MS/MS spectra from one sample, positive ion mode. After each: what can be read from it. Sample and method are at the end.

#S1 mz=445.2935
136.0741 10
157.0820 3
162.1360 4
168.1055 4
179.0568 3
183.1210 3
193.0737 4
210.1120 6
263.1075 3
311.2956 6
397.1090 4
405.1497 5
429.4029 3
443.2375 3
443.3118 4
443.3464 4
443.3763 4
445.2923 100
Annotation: Unknown. tR 7.4 min.

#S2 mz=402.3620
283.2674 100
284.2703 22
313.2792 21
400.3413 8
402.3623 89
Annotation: The ion is C23H48NO4+. tR 6.1 min.

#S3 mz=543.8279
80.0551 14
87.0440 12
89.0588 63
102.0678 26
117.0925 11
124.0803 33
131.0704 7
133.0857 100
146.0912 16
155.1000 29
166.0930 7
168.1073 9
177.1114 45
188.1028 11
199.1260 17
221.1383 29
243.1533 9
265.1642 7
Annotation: Low-mass fragments fit 117.0925 C6H13O2+, 89.0588 C4H9O2+, 87.0440 C4H7O2+. Commonly read as 89.0588 (polyethylene glycol unit), though other structures fit. tR 4.0 min.

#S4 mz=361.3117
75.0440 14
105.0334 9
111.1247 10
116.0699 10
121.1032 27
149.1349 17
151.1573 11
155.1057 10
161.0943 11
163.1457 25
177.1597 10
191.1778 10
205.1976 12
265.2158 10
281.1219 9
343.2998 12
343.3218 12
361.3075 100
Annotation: Ion formula probably C22H42NaO2+. This ion alone may not settle the call. tR 8.0 min.

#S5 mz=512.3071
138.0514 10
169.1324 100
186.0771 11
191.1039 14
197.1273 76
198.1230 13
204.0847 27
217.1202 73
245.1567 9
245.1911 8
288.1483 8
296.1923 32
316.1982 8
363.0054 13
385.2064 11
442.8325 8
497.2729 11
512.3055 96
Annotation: Not annotated. tR 2.2 min.

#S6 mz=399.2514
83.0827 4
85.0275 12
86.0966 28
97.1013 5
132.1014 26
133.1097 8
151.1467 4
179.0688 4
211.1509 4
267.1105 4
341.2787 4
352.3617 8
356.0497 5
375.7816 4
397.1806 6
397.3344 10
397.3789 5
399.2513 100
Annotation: Low-mass fragments fit 97.1013 C7H13+, 86.0966 C5H12N+. Commonly read as 86.0966 (leucine or isoleucine immonium), though other structures fit. tR 7.9 min.

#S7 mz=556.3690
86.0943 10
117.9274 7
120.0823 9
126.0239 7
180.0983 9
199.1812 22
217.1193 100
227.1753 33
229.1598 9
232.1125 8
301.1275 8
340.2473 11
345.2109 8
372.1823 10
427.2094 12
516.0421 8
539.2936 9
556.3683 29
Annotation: Likely formula C27H49N5O7 ([M+H]+, ion C27H50N5O7+). This scan alone may not settle the call. Confidence 0.79. tR 2.9 min.
Annotated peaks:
  556.3683: precursor
  345.2109: C15H29N4O5+
  232.1125: C17H14N+
  229.1598: C16H21O+
  227.1753: C12H23N2O2+
  217.1193: C9H17N2O4+
  199.1812: C11H23N2O+
  180.0983: C5H14N3O4+
  120.0823: C8H10N+

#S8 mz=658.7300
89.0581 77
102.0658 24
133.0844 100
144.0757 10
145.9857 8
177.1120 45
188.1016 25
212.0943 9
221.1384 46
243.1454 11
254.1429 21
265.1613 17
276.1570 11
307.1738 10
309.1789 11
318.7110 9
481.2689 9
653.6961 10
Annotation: Low-mass fragments fit 89.0581 C4H9O2+. Commonly read as 89.0581 (polyethylene glycol unit), though other structures fit. tR 3.9 min.

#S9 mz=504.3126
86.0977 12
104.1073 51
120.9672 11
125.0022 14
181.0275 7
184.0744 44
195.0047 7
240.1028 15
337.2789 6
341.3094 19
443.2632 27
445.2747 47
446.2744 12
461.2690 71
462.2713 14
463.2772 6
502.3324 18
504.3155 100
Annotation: Low-mass fragments fit 104.1073 C5H14NO+, 86.0977 C5H12N+. Commonly read as 104.1073 (choline), though other structures fit. tR 6.6 min.

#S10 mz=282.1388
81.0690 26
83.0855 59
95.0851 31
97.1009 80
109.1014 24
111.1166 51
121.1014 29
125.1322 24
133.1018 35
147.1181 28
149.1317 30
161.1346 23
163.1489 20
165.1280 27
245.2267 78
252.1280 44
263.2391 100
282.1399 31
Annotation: Precursor loses CH2O to 252.1280. Low-mass fragments fit 163.1489 C12H19+, 133.1018 C10H13+, 125.1322 C9H17+, 111.1166 C8H15+, 97.1009 C7H13+, 83.0855 C6H11+. tR 7.2 min.

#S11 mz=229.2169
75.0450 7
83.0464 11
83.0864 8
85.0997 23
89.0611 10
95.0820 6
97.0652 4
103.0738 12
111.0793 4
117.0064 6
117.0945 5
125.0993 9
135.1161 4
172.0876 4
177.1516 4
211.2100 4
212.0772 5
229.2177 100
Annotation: Ion formula probably C14H29O2+. Possibly formed in the source. tR 8.1 min.

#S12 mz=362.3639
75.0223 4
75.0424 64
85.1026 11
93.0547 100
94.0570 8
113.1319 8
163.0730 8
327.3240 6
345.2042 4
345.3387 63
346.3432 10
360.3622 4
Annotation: Ion formula probably C21H48NO3+. This ion alone may not settle the call. Confidence 0.76. tR 8.1 min.
Annotated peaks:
  345.3387: C21H45O3+ (loss of NH3)
  327.3240: C21H43O2+ (loss of H2O + NH3)
  113.1319: C8H17+
  93.0547: C3H9O3+
  85.1026: C6H13+
  75.0424: C3H7O2+

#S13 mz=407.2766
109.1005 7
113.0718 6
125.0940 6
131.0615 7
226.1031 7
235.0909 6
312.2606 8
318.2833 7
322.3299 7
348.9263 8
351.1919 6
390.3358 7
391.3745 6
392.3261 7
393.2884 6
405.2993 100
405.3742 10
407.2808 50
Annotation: Low-mass fragments fit 113.0718 C5H9N2O+. tR 7.4 min.

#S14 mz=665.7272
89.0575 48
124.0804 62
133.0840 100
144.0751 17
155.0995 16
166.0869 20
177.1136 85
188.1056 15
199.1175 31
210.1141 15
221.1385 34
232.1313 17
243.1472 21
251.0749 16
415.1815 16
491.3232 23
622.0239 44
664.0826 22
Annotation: Low-mass fragments fit 144.0751 C5H10N3O2+. tR 3.9 min.

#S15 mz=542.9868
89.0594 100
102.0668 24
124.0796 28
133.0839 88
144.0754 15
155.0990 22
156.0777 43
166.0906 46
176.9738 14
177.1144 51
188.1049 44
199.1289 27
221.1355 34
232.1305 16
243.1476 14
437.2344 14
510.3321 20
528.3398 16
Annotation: Low-mass fragments fit 144.0754 C5H10N3O2+, 89.0594 C4H9O2+. Commonly read as 89.0594 (polyethylene glycol unit), though other structures fit. tR 3.8 min.

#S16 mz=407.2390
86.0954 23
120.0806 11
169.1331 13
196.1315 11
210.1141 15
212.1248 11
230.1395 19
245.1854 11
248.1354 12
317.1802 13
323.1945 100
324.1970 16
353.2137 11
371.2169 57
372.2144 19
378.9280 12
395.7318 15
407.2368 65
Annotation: Ion formula probably C18H35N2O8+. This ion alone may not settle the call. Confidence 0.54. tR 2.3 min.
Annotated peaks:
  407.2368: precursor
  371.2169: C18H31N2O6+ (loss of 2 H2O)
  353.2137: C16H33O8+ (loss of C2H2N2)
  323.1945: C17H27N2O4+ (loss of CH8O4)
  245.1854: C12H25N2O3+
  230.1395: C11H20NO4+
  210.1141: C11H16NO3+
  196.1315: C11H18NO2+
  169.1331: C9H17N2O+
  120.0806: C8H10N+
  86.0954: C5H12N+

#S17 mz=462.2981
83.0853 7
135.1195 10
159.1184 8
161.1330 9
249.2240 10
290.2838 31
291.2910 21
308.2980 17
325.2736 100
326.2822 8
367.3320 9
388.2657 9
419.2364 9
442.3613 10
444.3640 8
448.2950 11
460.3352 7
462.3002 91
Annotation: Ion formula probably C23H45NO6P+. The call may need more than this one scan. Confidence 0.51. tR 5.8 min.
Annotated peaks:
  462.3002: precursor
  325.2736: C20H37O3+
  308.2980: C20H38NO+
  290.2838: C20H36N+
  249.2240: C17H29O+
  161.1330: C12H17+
  159.1184: C12H15+
  83.0853: C6H11+

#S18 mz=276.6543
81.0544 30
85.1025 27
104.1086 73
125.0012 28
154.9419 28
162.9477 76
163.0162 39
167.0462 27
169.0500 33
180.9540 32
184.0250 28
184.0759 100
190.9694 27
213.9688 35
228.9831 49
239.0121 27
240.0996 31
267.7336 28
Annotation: Unknown. tR 5.9 min.

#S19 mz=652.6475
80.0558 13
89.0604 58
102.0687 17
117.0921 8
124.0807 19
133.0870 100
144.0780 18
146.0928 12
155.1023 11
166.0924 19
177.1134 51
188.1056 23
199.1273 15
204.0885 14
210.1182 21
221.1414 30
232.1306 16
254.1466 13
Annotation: Low-mass fragments fit 89.0604 C4H9O2+. Commonly read as 89.0604 (polyethylene glycol unit), though other structures fit. tR 4.1 min.

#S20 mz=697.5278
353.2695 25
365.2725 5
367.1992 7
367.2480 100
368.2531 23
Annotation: Ion formula probably C37H75N2NaO6P+. This ion alone may not settle the call. tR 7.0 min.

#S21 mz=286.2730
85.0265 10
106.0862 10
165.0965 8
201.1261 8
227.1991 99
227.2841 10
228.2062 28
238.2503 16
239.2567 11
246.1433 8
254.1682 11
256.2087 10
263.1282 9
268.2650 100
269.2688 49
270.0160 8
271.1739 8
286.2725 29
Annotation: Ion formula probably C17H36NO2+. Confidence 0.80. tR 5.1 min.
Annotated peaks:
  286.2725: precursor
  268.2650: C17H34NO+ (loss of H2O)
  227.1991: C14H27O2+ (loss of C3H9N)
  106.0862: C4H12NO2+

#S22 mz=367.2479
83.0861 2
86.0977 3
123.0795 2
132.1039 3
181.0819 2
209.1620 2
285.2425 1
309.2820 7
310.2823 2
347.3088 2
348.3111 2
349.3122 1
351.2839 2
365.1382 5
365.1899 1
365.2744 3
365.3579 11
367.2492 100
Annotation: Low-mass fragments fit 86.0977 C5H12N+, 83.0861 C6H11+. Commonly read as 86.0977 (leucine or isoleucine immonium), though other structures fit. tR 7.0 min.

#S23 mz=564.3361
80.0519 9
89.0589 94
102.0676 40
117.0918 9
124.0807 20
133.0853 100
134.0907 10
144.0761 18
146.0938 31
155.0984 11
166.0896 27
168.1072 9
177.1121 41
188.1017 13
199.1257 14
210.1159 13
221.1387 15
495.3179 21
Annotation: Low-mass fragments fit 89.0589 C4H9O2+. Commonly read as 89.0589 (polyethylene glycol unit), though other structures fit. tR 4.0 min.

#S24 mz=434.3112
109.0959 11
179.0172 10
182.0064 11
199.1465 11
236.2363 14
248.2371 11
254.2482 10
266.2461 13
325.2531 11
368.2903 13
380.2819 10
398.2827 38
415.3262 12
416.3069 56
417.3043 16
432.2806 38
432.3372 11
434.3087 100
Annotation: Precursor loses 3 H2O to 380.2819, C6H12O6 to 254.2482. tR 4.7 min.

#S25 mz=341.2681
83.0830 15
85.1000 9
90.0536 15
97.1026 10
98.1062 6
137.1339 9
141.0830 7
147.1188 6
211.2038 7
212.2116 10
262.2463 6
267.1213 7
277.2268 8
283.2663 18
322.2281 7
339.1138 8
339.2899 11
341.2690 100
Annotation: Low-mass fragments fit 137.1339 C10H17+, 97.1026 C7H13+, 90.0536 C3H8NO2+, 85.1000 C6H13+. tR 7.2 min.

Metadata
Organism: Homo sapiens
MS platform: impact
Study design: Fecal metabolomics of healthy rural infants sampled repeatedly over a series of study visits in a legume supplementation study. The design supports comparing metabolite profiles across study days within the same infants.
Sample metadata: clinical group: healthy; material: feces; method: C18 reverse phase, ESI positive, Maxis Impact HD; time: day 2; extract: ethanol-water (9:1)
Project: Malawi Legume Study
Tags: Stool, metabolomics
Accession: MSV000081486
